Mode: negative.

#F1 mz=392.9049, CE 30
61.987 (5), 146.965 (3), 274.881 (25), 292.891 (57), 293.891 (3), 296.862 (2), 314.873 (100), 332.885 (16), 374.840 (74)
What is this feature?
Reads as inorganic or metal-containing ion. Confidence 0.80. Retention 1379 s.

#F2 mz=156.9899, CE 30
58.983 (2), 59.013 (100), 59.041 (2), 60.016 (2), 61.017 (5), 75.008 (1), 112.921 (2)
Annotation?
Losses from the precursor: H3PO4 to 59.013. The spectrum may be mixed. Retention 1380 s.

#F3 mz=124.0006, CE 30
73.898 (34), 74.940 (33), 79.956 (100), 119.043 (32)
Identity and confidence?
Reads as inorganic or metal-containing ion. Confidence 0.65. Retention 1380 s.

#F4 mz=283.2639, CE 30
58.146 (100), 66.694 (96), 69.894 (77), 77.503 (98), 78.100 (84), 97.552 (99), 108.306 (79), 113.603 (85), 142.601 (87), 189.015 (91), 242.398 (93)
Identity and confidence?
The ion is C18H35O2-. Some main peaks are unassigned, so the spectrum may be mixed. Retention 1381 s.

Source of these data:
Organism or sample type: Mus musculus
Acquired on: Thermo Q Exactive HF-X Orbitrap
Sample metadata: extract: acetonitrile/methanol/water 4/4/2; genotype: wild type; treatment: fed (control); material: Liver; method: HILIC negative mode
Data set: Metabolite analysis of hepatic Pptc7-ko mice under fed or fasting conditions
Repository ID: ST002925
